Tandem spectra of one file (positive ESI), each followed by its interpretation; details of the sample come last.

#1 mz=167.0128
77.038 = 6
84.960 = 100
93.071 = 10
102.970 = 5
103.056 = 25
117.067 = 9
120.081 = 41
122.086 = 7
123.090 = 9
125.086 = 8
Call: Likely inorganic or metal-containing ion. This scan alone may not settle the call. It comes off at 5.3 min.

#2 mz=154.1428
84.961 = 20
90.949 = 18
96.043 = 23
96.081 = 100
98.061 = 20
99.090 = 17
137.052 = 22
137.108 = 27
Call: No confident formula. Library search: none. It comes off at 5.4 min.

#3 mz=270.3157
86.100 = 2
100.112 = 1
102.128 = 6 C6H16N+
114.130 = 1
132.933 = 1
152.033 = 1
174.170 = 1
179.025 = 1
184.204 = 3
186.222 = 33 C12H28N+ (loss of C6H12)
187.025 = 1
187.226 = 5
206.078 = 1
210.892 = 1
218.867 = 1
225.999 = 1
237.008 = 1
254.248 = 1
268.706 = 1
270.316 = 100 C18H40N+ precursor
Call: Composition C18H40N+; not identified further. Likely class: Organonitrogen compounds. This scan alone may not settle the call. It comes off at 5.4 min.

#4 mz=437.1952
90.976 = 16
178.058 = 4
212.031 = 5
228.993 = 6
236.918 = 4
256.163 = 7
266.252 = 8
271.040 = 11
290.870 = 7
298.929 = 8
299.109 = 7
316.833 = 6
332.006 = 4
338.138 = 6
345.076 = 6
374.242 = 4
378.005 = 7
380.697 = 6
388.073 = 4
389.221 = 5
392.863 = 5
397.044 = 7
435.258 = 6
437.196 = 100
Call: Best ion formula, uncertain: C24H30NaO6+. This scan alone may not settle the call. It comes off at 5.5 min.

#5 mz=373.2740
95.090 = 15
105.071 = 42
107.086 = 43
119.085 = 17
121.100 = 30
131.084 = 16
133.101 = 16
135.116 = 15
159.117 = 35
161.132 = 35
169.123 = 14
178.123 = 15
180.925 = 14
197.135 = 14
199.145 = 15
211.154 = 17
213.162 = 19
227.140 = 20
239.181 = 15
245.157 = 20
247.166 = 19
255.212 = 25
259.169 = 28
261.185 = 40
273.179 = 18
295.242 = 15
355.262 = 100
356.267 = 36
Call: Composition C24H37O3+; not identified further. It comes off at 5.6 min.

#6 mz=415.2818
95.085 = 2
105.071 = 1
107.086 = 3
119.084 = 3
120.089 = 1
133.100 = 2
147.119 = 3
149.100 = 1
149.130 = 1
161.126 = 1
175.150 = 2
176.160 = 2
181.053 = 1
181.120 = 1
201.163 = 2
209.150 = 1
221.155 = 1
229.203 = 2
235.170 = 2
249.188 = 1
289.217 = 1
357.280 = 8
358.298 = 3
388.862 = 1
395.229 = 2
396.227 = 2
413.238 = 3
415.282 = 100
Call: [M+Na]+ of C24H40O4; a weak lead is Hyodeoxycholic acid, CC(CCC(=O)O)C1CCC2C3CC(O)C4CC(O)CCC4(C)C3CCC12C or something close to it. It comes off at 5.9 min.

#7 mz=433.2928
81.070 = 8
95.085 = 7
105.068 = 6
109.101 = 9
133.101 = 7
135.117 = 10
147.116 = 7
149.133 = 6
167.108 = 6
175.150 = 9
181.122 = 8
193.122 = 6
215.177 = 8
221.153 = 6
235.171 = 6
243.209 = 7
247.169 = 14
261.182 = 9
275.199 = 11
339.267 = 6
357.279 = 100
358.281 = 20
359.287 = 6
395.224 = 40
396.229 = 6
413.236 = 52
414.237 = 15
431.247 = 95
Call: Composition C24H42NaO5+; not identified further. Another ion of the same compound would help confirm this. Much of the strong signal is not assigned to this ion. It comes off at 6.0 min.

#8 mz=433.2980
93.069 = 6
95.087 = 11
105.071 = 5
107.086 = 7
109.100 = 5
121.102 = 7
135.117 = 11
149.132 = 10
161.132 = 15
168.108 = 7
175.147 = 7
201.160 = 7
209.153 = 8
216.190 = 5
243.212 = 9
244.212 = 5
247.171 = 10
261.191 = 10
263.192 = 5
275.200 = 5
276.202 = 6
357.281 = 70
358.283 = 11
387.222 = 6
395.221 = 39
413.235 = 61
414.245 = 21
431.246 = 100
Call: Best ion formula, uncertain: C26H41O5+. This scan alone may not settle the call. Much of the strong signal is not assigned to this ion. It comes off at 6.0 min.

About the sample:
Mass spectrometer: maXis
Sample: time: 72 h anaerobic incubation; run type: medium control; extract: methanol; method: polar C18 reverse phase, positive ESI, maXis Q-ToF; strain: Stomatobaculum longum ACC2; medium: fecal culture medium with bile salts
Data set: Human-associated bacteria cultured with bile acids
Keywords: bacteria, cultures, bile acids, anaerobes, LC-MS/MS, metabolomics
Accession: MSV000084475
